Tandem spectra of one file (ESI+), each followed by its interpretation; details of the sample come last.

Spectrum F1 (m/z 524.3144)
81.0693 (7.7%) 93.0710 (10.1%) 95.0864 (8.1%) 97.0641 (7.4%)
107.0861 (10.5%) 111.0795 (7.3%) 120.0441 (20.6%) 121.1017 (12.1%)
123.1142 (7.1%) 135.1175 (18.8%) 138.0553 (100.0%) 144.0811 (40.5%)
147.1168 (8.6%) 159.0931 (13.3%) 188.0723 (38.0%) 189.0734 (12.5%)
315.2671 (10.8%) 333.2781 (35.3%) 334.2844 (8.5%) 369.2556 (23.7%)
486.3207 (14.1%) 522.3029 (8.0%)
Fragments with one fitting formula: 147.1168 C11H15+, 138.0553 C7H8NO2+, 135.1175 C10H15+, 121.1017 C9H13+, 107.0861 C8H11+, 95.0864 C7H11+, 81.0693 C6H9+. No formula scored well. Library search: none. RT 8.0 min.

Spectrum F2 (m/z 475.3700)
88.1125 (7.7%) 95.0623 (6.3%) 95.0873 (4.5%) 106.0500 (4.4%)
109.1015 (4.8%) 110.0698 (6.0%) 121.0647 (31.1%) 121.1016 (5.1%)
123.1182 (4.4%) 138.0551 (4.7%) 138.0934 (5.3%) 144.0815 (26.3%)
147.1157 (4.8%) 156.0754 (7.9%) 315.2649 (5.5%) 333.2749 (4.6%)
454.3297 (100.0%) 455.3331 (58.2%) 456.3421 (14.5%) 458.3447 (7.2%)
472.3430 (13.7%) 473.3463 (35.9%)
Best ion formula, uncertain: C32H47N2O+. Another ion of the same compound would help confirm this. RT 8.1 min.

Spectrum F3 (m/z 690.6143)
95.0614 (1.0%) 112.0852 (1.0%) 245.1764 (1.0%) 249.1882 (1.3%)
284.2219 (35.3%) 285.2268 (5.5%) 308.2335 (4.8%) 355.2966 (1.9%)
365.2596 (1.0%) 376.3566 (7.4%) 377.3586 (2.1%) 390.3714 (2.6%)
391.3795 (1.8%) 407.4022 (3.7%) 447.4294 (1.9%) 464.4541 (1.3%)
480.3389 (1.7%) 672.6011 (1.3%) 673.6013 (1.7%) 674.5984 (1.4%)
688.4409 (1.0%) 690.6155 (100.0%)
Ranked ion formulas (unconfirmed): C42H80N3O4+ (54% of fragment height). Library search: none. RT 8.0 min.

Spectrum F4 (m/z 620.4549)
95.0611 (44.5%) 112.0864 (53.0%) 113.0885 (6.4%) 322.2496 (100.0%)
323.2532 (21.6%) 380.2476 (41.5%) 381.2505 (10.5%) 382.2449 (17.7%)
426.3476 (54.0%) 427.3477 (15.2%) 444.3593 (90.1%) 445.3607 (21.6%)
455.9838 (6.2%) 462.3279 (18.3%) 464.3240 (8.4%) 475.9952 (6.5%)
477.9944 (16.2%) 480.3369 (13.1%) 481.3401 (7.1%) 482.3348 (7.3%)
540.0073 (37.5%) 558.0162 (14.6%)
Fragments with one fitting formula: 112.0864 C5H10N3+, 95.0611 C5H7N2+. No formula scored well. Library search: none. RT 8.4 min.

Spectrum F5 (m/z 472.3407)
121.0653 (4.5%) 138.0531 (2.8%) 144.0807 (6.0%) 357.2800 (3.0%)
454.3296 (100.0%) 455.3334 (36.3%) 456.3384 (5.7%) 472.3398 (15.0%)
Mass differences fit H2O to 454.3296. No formula scored well. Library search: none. RT 8.1 min.

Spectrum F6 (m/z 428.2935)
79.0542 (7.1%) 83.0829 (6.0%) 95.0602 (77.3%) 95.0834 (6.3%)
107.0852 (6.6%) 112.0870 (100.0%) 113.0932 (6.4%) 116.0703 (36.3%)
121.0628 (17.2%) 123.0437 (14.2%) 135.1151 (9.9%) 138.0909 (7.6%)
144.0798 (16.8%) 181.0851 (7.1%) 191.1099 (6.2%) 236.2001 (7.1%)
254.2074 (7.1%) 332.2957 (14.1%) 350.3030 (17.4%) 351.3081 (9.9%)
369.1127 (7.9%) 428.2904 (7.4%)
Fragments with one fitting formula: 116.0703 C5H10NO2+, 112.0870 C5H10N3+, 107.0852 C8H11+, 95.0602 C5H7N2+, 79.0542 C6H7+. No formula scored well. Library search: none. RT 8.0 min.

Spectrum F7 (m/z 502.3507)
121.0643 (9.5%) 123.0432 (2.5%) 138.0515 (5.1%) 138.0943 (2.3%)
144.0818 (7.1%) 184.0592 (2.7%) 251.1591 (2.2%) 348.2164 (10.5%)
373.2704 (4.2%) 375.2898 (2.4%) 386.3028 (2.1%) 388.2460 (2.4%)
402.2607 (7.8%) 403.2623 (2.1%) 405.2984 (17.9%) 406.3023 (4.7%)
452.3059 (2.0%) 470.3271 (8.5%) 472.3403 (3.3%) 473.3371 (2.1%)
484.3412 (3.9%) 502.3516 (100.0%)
Mass differences fit H2O to 484.3412, CH2O to 472.3403. No formula scored well. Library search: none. RT 8.3 min.

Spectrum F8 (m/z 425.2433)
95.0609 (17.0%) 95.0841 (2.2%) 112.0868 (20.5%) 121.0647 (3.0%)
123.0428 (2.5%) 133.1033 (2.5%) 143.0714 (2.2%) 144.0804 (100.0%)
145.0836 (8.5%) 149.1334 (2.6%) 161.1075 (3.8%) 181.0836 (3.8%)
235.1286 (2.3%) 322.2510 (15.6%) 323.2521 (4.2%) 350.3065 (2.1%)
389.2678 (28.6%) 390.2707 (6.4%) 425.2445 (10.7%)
Mass differences fit HCl to 389.2678. Fragments with one fitting formula: 112.0868 C5H10N3+, 95.0609 C5H7N2+. No formula scored well. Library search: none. RT 8.3 min.

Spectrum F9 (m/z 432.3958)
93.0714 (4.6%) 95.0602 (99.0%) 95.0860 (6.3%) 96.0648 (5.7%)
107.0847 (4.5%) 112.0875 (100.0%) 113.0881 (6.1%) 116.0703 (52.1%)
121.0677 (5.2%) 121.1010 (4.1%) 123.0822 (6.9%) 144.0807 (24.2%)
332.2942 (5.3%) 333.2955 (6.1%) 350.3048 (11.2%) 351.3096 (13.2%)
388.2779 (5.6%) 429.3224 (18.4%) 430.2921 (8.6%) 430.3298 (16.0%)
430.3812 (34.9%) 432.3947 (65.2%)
Fragments with one fitting formula: 116.0703 C5H10NO2+, 95.0860 C7H11+, 95.0602 C5H7N2+. No formula scored well. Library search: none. RT 7.9 min.

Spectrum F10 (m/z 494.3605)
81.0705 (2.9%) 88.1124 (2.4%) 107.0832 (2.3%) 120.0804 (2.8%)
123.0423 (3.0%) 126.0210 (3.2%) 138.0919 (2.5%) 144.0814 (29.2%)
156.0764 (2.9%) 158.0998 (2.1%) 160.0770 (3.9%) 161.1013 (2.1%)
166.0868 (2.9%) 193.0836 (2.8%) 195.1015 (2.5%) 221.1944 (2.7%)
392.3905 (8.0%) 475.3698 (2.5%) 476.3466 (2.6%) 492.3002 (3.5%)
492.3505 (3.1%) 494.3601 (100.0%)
Fragments with one fitting formula: 156.0764 C6H10N3O2+, 138.0919 C8H12NO+, 120.0804 C8H10N+, 88.1124 C5H14N+, 81.0705 C6H9+. No formula scored well. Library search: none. RT 8.2 min.

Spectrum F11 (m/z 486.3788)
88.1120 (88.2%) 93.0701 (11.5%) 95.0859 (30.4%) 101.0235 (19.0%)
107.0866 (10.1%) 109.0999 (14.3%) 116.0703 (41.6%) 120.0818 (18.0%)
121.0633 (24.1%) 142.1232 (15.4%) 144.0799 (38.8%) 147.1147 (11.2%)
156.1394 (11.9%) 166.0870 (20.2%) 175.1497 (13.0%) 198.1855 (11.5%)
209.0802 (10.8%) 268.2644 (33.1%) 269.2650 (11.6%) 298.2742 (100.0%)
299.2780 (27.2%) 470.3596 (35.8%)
Fragments with one fitting formula: 166.0870 C9H12NO2+, 142.1232 C8H16NO+, 116.0703 C5H10NO2+, 101.0235 C4H5O3+, 95.0859 C7H11+, 93.0701 C7H9+, 88.1120 C5H14N+. Ranked ion formulas (unconfirmed): C27H52NO6+ (62% of fragment height). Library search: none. RT 8.3 min.

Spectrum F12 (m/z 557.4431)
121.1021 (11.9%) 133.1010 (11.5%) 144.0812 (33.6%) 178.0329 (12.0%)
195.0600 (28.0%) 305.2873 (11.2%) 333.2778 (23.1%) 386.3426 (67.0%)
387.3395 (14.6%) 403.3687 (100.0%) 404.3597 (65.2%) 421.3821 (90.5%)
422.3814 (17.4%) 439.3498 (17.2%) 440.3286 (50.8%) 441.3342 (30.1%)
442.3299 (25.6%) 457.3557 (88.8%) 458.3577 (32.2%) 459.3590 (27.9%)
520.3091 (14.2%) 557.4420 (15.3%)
Fragments with one fitting formula: 133.1010 C10H13+, 121.1021 C9H13+. No formula scored well. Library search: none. RT 7.9 min.

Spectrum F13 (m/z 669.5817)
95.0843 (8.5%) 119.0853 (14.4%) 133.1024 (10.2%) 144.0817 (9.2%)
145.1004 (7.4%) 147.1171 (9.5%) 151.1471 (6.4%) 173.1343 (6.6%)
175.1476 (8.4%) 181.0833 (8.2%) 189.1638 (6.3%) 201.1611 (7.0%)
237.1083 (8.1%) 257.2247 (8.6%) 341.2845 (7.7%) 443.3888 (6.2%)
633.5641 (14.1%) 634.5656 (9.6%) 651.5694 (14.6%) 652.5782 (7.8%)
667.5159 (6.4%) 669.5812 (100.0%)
Best ion formula, uncertain: C44H77O4+. RT 8.4 min.

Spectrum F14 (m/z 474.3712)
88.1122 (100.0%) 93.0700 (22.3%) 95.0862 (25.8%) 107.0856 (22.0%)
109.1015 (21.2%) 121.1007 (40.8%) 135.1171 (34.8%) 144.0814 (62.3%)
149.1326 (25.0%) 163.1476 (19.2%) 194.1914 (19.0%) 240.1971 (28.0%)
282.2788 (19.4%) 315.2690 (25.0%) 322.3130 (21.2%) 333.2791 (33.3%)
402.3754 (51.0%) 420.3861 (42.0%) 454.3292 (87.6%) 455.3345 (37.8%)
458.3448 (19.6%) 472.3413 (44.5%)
Fragments with one fitting formula: 149.1326 C11H17+, 135.1171 C10H15+, 121.1007 C9H13+, 109.1015 C8H13+, 107.0856 C8H11+, 95.0862 C7H11+, 93.0700 C7H9+, 88.1122 C5H14N+. No formula scored well. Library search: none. RT 8.0 min.

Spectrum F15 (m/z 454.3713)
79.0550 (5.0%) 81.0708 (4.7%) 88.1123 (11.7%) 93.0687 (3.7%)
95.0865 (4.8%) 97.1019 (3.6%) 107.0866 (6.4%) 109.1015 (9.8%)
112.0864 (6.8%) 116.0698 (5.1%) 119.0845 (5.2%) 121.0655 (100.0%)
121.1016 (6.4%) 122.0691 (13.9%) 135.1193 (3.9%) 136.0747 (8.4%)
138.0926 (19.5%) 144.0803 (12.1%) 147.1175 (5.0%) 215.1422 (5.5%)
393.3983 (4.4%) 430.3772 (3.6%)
Fragments with one fitting formula: 147.1175 C11H15+, 121.1016 C9H13+, 121.0655 C8H9O+, 112.0864 C5H10N3+, 109.1015 C8H13+, 88.1123 C5H14N+. No formula scored well. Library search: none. RT 8.1 min.

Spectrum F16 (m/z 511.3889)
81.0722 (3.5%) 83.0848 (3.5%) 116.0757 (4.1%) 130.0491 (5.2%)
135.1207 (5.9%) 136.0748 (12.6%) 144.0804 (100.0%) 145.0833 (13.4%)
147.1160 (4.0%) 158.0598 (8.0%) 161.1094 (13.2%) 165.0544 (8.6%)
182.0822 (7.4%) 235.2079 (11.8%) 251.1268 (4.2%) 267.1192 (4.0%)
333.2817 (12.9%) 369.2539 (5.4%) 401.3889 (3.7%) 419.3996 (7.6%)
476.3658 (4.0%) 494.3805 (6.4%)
Best ion formula, uncertain: C30H52N2NaO3+. Another ion of the same compound would help confirm this. RT 7.9 min.
Annotated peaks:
182.0822: C9H12NO3+
165.0544: C9H9O3+
158.0598: C10H8NO+
130.0491: C5H8NO3+

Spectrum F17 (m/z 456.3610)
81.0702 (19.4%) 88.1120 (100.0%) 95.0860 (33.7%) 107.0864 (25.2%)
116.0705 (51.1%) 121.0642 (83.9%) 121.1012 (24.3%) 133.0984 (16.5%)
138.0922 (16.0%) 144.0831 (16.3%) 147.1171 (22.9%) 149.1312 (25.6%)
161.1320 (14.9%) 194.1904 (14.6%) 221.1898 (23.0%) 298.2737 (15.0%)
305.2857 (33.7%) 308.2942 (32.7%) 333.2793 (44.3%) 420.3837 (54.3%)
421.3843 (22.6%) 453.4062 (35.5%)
Mass differences fit HCl to 420.3837. Fragments with one fitting formula: 161.1320 C12H17+, 147.1171 C11H15+, 138.0922 C8H12NO+, 121.1012 C9H13+, 116.0705 C5H10NO2+, 107.0864 C8H11+, 95.0860 C7H11+, 88.1120 C5H14N+, 81.0702 C6H9+. No formula scored well. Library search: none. RT 8.0 min.

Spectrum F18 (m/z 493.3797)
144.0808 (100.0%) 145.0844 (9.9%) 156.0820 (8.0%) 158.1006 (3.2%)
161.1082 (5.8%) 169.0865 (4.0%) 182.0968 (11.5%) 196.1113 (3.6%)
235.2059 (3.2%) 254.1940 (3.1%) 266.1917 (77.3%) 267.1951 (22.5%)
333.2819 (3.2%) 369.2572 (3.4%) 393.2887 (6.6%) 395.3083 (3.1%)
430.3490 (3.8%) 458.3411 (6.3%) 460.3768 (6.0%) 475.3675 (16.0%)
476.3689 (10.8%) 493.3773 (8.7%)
Ion C32H49N2O2+, likely [M+H]+ of C32H48N2O2; structure open. Class: Indoles and derivatives. RT 8.0 min.
Annotated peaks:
493.3773: precursor
475.3675: C32H47N2O+ (H2O lost)
458.3411: C32H44NO+ (H2O + NH3 lost)
266.1917: C19H24N+
182.0968: C13H12N+
161.1082: C10H13N2+
156.0820: C11H10N+
Structure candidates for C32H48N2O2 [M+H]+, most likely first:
CCCCCc1oc(CCCCCCCCCCC(=O)NCCc2c[nH]c3ccccc23)c(C)c1C (in silico), p=10%
none of these, p=90%

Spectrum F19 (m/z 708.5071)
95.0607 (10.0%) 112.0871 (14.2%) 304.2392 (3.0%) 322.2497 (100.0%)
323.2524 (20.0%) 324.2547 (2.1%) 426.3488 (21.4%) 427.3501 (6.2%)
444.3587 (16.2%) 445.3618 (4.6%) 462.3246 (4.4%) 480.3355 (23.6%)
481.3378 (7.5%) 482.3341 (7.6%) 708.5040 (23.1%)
Fragments with one fitting formula: 112.0871 C5H10N3+, 95.0607 C5H7N2+. No formula scored well. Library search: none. RT 8.1 min.

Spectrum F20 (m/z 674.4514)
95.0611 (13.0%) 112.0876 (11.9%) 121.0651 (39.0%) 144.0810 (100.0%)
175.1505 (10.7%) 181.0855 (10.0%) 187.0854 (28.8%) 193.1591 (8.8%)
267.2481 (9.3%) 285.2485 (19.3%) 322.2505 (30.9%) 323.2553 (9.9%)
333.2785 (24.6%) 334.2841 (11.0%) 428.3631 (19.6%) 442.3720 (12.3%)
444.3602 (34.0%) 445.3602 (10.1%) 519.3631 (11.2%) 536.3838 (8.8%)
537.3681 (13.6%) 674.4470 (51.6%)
Fragments with one fitting formula: 121.0651 C8H9O+, 95.0611 C5H7N2+. No formula scored well. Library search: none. RT 7.9 min.

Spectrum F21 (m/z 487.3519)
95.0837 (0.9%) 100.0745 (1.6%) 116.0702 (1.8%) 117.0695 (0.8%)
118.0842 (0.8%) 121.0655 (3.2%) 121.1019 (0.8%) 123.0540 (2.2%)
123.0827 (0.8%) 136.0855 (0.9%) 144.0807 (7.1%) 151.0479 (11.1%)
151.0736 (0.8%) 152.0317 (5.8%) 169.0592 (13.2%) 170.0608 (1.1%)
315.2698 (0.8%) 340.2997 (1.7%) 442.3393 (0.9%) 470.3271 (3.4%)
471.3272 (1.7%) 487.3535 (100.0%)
Ion C27H48N2NaO4+, likely [M+Na]+ of C27H48N2O4; structure open. RT 8.4 min.
Annotated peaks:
487.3535: precursor
470.3271: C27H45NNaO4+ (NH3 lost)
315.2698: C22H35O+ (C5H13N2NaO3 lost)
169.0592: C5H10N2NaO3+
152.0317: C5H7NNaO3+
151.0736: C7H12NaO2+
151.0479: C5H8N2NaO2+
123.0540: C4H8N2NaO+
121.1019: C9H13+
121.0655: C8H9O+
117.0695: C9H9+
116.0702: C5H10NO2+

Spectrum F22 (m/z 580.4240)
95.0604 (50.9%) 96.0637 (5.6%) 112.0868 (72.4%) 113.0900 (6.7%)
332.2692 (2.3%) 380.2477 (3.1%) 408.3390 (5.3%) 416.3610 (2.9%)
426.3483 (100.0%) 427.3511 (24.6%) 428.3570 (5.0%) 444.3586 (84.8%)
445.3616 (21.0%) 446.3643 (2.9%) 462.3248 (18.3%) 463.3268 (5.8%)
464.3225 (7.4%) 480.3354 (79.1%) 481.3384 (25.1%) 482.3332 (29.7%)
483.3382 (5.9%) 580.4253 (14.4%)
Fragments with one fitting formula: 112.0868 C5H10N3+, 95.0604 C5H7N2+. No formula scored well. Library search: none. RT 7.9 min.

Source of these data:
Instrument: maXis
Study design: Crude synthetic mixtures of N-acyl amides, made with fatty acids of different chain lengths and unsaturation, were analysed by LC-MS/MS. The spectra serve as reference standards for reverse metabolomics searches of public datasets. There is no biological comparison.
Material: synthetic N-acyl amide mixture from C22:2 fatty acid
Run type: standard
Method: LC-MS/MS positive mode, maXis Q-ToF
Study: Synthetic mixtures of acyl amides
